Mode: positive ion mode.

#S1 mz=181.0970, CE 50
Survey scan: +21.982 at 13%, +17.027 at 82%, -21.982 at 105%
STRONG (>30%): 70.0651 [C4H8N+]	83.7539	181.0986 [precursor]
Interpretation: The ion is C9H13N2O2+. A better scan would help confirm this. (p = 0.98). Retention time: 3.2 min.

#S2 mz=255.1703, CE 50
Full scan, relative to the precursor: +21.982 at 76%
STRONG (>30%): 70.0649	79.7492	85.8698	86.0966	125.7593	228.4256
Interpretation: Tentative composition C13H23N2O3+. A better scan would help confirm this. Much of the strong signal is not assigned to this ion. Retention time: 3.2 min.

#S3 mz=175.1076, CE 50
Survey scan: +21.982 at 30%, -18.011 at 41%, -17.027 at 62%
STRONG (>30%): 70.0649 [C4H8N+]	84.0810 [C5H10N+ loss of C2H5NO3]	88.3545	107.3751	112.0758 [C6H10NO+ loss of CH5NO2]
Interpretation: The ion is C7H15N2O3+. Class: Carboxylic acids and derivatives. (p = 0.99). Retention time: 3.2 min.
Chance of each structure for C7H14N2O3 [M+H]+: N-epsilon-Formyl-L-lysine, NC(CCCCNC=O)C(=O)O: 14%; none of these: 86%

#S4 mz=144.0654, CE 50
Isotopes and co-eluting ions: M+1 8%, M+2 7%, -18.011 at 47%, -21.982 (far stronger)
STRONG (>30%): 70.0650 [C4H8N+ loss of C2H2O3]	98.0600 [C5H8NO+ loss of CH2O2]	98.0965 | MEDIUM (10-30%): 55.0542 [C4H7+ loss of C2H3NO3]	144.0655 [precursor] | WEAK (<10%): 94.8845
Interpretation: Ion C6H10NO3+, likely [M+H]+ of C6H9NO3; structure open. (p = 0.89). Retention time: 3.3 min.
Chance of each structure for C6H9NO3 [M+H]+: O=C1CCCC(C(=O)O)N1: 9%; [(2R)-1-methyl-5-oxopyrrolidin-2-yl] formate, CN1C(=O)CCC1OC=O: 3%; none of these: 88%

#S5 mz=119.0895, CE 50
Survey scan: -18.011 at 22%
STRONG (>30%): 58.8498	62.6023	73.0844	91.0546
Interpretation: Tentative composition C5H12NO2+. The selected precursor is its M+1 isotope peak. Retention time: 3.3 min.

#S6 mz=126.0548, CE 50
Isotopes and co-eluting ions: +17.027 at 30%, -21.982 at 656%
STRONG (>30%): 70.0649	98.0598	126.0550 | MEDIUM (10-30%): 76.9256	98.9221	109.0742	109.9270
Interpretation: The ion is C6H8NO2+. A better scan would help confirm this. Retention time: 3.3 min.

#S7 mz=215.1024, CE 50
STRONG (>30%): 70.0650 [C4H8N+] | WEAK (<10%): 57.0336	72.0814	79.9710	84.0445	85.8893	86.0959	93.9043	122.9590	132.0655
Interpretation: Ion C9H15N2O4+, likely [M+H]+ of C9H14N2O4; structure open. Class: Carboxylic acids and derivatives. (p = 0.88) The spectrum may be mixed. Retention time: 3.3 min.

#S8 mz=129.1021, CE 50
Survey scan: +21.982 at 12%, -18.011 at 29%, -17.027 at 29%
STRONG (>30%): 84.0806 [C5H10N+ loss of CH3NO] | MEDIUM (10-30%): 45.1504	56.7575	56.8110	75.5058	84.0446 [C4H6NO+ loss of C2H7N]	119.3168	129.1024 [precursor]
Interpretation: Ion C6H13N2O+, likely [M+H]+ of C6H12N2O; structure open. (p = 0.70). Retention time: 3.4 min.

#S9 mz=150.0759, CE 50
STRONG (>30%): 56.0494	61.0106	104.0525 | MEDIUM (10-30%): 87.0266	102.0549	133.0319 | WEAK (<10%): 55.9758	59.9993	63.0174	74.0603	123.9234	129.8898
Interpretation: Ion C5H12NO4+, likely [M+H]+ of C5H11NO4; structure open. Much of the strong signal is not assigned to this ion. The spectrum may be mixed. Retention time: 3.4 min.

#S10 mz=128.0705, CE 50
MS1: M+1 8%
STRONG (>30%): 70.0652 [C4H8N+ loss of C2H2O2]	82.0650 [C5H8N+ loss of CH2O2]	100.0755 [C5H10NO+ loss of CO]	128.0705 [precursor] | MEDIUM (10-30%): 55.0542 [C4H7+ loss of C2H3NO2]
Interpretation: Ion C6H10NO2+, likely [M+H]+ of C6H9NO2; structure open. (p = 0.83). Retention time: 3.4 min.

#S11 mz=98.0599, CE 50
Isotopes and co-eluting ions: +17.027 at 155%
STRONG (>30%): 70.0651 [C4H8N+ loss of CO] | MEDIUM (10-30%): 55.0544 [C4H7+ loss of HNCO]	57.9450	98.0605 [precursor]
Interpretation: Ion C5H8NO+, likely [M+H]+ of C5H7NO; structure open. (p = 0.73). Retention time: 3.4 min.

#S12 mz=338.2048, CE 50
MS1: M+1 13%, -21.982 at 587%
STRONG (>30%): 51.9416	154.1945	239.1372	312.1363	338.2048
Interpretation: Tentative composition C15H29N3NaO4+. This ion alone may not settle the call. Retention time: 3.5 min.

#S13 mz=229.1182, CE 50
STRONG (>30%): 70.0650 [C4H8N+] | WEAK (<10%): 84.0810	183.0919
Interpretation: Tentative composition C10H17N2O4+. (p = 0.78) The spectrum may be mixed. Retention time: 3.6 min.

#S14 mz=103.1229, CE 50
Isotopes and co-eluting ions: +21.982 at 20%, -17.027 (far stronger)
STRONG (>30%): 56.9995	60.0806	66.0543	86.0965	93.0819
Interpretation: Ion C5H15N2+, likely [M+H]+ of C5H14N2; structure open. Retention time: 3.6 min.

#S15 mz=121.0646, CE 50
STRONG (>30%): 74.0786	91.0544 [C7H7+ loss of CH2O]	93.0698 [C7H9+ loss of CO]	103.0543 [C8H7+ loss of H2O]	104.0578	121.0651 [precursor] | MEDIUM (10-30%): 77.0385 [C6H5+ loss of C2H4O]	95.0492 [C6H7O+ loss of C2H2]	108.9647
Interpretation: The ion is C8H9O+. (p = 0.98) The spectrum may be mixed. Retention time: 3.6 min.

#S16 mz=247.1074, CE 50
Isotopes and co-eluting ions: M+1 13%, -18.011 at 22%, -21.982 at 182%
STRONG (>30%): 70.0651 [C4H8N+]	130.0653 [C9H8N+]	158.0601 [C10H8NO+ loss of C3H7NO2]	201.1023 [C12H13N2O+ loss of CH2O2] | MEDIUM (10-30%): 72.0805 [C4H10N+]	120.0814 [C8H10N+]	146.1212	247.1056 [precursor]
Interpretation: Ion C13H15N2O3+, likely [M+H]+ of C13H14N2O3; structure open. (p = 0.70). Retention time: 3.7 min.
Chance of each structure for C13H14N2O3 [M+H]+: CC1NC(C(=O)O)CC12C(=O)Nc1ccccc12 (in silico): 15%; none of these: 85%

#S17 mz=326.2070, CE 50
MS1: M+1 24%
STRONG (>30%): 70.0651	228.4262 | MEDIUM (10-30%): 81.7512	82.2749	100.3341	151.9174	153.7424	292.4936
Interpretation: The ion is C16H28N3O4+. A better scan would help confirm this. Much of the strong signal is not assigned to this ion. Retention time: 3.7 min.

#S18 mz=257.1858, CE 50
STRONG (>30%): 70.0650 [C4H8N+]	98.0598 [C5H8NO+]	98.0965 [C6H12N+] | MEDIUM (10-30%): 126.0547 [C6H8NO2+] | WEAK (<10%): 95.9967	147.1213	174.1871
Interpretation: Tentative composition C13H25N2O3+. (p = 0.83) The spectrum may be mixed. Retention time: 3.8 min.

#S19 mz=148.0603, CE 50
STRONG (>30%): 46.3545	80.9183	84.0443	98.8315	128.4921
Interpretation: The ion is C5H10NO4+. A better scan would help confirm this. Much of the strong signal is not assigned to this ion. The spectrum may be mixed. Retention time: 3.8 min.

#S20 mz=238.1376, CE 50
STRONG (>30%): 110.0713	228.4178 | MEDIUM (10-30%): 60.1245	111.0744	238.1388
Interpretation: The ion is C11H17N4O2+. The selected precursor is its M+1 isotope peak. Retention time: 3.8 min.

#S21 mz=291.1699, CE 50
STRONG (>30%): 98.0963 [C6H12N+] | MEDIUM (10-30%): 98.0604 [C5H8NO+]	228.4265 | WEAK (<10%): 52.6674	59.5270	70.0650 [C4H8N+]
Interpretation: Tentatively ethyl piperidinoacetylaminobenzoate, CCOC(=O)c1ccc(NC(=O)CN2CCCCC2)cc1 or a related isomer (C16H22N2O3, [M+H]+). (p = 0.52) The spectrum may be mixed. Retention time: 3.8 min.
Chance of each structure for C16H22N2O3 [M+H]+: ethyl piperidinoacetylaminobenzoate, CCOC(=O)c1ccc(NC(=O)CN2CCCCC2)cc1: 38%; CN1CCCCC1C(=O)NC(Cc1ccccc1)C(=O)O: 5%; none of these: 57%

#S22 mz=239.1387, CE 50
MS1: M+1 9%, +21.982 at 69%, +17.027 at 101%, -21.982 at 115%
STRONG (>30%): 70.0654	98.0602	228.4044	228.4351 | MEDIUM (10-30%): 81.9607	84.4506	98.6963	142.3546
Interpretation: Tentative composition C12H19N2O3+. Much of the strong signal is not assigned to this ion. Retention time: 3.8 min.

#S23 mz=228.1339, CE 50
STRONG (>30%): 70.0650 [C4H8N+]	72.0809 [C4H10N+]	84.0809 [C5H10N+]	99.0547 [C4H7N2O+]	112.0757 [C6H10NO+]	127.0866 [C6H11N2O+]	183.1498	211.1447 | MEDIUM (10-30%): 57.9873	69.9223	153.0162	153.9539
Interpretation: The ion is C10H18N3O3+. This ion alone may not settle the call. (p = 0.97) The spectrum may be mixed. Retention time: 3.8 min.

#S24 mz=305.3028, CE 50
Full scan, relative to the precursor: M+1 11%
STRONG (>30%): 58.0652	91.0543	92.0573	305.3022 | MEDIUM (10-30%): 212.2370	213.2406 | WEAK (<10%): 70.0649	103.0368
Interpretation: Benzododecinium, CCCCCCCCCCCC[N+](C)(C)Cc1ccccc1 or a close isomer (C21H38N, [M]+). Class: Benzene and substituted derivatives. The selected precursor is its M+1 isotope peak. (p = 0.91). Retention time: 3.9 min.

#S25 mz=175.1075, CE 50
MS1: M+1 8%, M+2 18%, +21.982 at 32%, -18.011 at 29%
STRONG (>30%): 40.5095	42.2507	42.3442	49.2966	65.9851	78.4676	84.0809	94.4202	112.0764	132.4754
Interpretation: The ion is C7H15N2O3+. Much of the strong signal is not assigned to this ion. Retention time: 3.9 min.

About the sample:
Organism: Escherichia coli
Mass spectrometer: Thermo Orbitrap Exploris 240
Time: 4 h
Strain: clinical isolate
Dose: 4x MIC
Material: culture supernatant
Study: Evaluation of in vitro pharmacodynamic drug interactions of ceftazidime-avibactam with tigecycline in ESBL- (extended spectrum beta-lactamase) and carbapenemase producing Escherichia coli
